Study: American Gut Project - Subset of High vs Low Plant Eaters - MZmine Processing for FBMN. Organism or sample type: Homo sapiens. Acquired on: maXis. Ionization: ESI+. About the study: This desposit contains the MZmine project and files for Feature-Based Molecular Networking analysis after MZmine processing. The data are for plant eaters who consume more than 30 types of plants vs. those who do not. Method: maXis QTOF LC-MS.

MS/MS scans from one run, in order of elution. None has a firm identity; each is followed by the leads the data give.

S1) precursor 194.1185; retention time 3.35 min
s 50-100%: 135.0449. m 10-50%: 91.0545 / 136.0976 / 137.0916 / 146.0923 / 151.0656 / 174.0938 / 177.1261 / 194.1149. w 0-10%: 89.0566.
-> Mass differences fit C3H9N to 135.0449. Low-mass fragments fit 91.0545 C7H7+.

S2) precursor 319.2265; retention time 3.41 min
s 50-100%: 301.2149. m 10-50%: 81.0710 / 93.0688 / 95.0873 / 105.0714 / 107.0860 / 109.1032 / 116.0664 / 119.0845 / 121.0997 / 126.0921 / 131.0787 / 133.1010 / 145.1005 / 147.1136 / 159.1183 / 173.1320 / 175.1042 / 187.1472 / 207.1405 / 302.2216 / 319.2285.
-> Ion formula C20H31O3+; adduct and structure open.

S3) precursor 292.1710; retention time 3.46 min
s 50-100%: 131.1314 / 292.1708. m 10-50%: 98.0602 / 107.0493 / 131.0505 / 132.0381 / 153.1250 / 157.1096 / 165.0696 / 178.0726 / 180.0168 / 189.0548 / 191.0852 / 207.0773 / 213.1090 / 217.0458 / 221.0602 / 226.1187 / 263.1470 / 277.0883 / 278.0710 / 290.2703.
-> Low-mass fragments fit 107.0493 C7H7O+, 98.0602 C5H8NO+.

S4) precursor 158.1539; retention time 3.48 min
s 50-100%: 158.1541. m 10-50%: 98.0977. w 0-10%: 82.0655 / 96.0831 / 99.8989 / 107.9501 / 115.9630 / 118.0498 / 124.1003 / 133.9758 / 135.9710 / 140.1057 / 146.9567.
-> Likely formula C9H19NO ([M+H]+, ion C9H20NO+).

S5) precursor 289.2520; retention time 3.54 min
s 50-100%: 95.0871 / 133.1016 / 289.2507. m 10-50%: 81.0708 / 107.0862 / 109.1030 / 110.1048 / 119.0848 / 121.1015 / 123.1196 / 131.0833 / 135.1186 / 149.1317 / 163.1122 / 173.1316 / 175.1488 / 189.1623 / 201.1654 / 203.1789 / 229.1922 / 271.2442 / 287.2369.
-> Low-mass fragments fit 163.1122 C11H15O+, 133.1016 C10H13+, 121.1015 C9H13+, 107.0862 C8H11+.

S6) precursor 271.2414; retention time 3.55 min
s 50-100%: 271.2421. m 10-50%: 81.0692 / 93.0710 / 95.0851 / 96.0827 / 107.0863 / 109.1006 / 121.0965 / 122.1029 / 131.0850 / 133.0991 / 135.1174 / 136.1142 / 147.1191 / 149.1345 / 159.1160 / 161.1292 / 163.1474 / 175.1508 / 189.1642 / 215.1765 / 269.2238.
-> Tentative composition C20H31+.

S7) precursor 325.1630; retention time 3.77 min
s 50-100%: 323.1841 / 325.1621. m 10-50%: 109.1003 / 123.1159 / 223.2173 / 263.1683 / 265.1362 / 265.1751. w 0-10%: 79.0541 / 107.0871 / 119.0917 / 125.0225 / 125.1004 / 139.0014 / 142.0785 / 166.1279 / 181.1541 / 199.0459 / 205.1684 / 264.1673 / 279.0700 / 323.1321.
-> Tentative composition C15H26NaO6+. A better scan would help confirm this.

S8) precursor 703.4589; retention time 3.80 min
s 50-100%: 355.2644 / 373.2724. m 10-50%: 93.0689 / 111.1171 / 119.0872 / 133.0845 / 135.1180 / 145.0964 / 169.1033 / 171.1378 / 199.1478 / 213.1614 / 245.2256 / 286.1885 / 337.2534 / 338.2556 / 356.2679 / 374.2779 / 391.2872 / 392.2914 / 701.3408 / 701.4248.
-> Low-mass fragments fit 111.1171 C8H15+.

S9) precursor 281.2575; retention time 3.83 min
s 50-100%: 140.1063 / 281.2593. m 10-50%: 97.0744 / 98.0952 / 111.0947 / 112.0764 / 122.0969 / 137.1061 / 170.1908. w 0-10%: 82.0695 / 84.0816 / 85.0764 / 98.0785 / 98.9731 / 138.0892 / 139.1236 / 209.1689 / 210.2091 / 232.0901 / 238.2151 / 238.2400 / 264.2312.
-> Low-mass fragments fit 170.1908 C11H24N+, 139.1236 C8H15N2+, 122.0969 C8H12N+, 112.0764 C6H10NO+, 85.0764 C4H9N2+.

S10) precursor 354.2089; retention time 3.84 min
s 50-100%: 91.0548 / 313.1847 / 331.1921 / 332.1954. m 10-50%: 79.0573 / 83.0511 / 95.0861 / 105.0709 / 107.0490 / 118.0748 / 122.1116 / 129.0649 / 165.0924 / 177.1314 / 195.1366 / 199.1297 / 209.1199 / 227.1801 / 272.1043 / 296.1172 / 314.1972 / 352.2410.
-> Low-mass fragments fit 95.0861 C7H11+, 91.0548 C7H7+.

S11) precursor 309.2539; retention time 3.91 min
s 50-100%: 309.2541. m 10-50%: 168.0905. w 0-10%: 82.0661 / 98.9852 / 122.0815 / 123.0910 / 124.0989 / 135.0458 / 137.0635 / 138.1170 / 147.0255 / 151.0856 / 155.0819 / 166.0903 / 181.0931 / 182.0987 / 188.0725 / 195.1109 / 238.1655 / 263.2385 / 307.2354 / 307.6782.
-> Tentative composition C18H33N2O2+.

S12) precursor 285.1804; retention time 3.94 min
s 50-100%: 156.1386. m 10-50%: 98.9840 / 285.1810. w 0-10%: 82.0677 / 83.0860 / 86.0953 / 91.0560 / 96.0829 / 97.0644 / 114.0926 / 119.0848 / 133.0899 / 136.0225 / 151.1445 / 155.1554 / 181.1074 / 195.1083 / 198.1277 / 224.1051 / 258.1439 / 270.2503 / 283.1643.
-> Tentative formulas, best first: C14H25N2O4+, score 0.11. Mass differences fit C5H7NO3 to 156.1386. Low-mass fragments fit 156.1386 C9H18NO+, 83.0860 C6H11+.

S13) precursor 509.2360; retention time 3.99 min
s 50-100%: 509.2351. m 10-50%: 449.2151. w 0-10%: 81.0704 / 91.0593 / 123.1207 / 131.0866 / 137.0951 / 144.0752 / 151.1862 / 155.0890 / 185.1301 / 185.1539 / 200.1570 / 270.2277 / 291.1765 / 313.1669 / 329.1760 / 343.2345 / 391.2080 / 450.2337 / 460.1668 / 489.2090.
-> Tentative composition C24H38NaO10+. The call may need more than this one scan.

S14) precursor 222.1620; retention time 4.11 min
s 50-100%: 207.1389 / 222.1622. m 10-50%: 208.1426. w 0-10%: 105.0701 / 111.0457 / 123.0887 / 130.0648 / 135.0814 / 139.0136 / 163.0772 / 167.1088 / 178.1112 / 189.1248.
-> Low-mass fragments fit 105.0701 C8H9+.

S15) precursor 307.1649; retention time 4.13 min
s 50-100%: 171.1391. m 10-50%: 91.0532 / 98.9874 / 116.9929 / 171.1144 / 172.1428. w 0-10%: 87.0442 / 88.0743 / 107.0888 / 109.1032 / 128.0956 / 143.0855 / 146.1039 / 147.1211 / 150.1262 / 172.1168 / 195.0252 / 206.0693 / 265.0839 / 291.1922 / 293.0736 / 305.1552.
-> Low-mass fragments fit 143.0855 C11H11+, 87.0442 C4H7O2+.
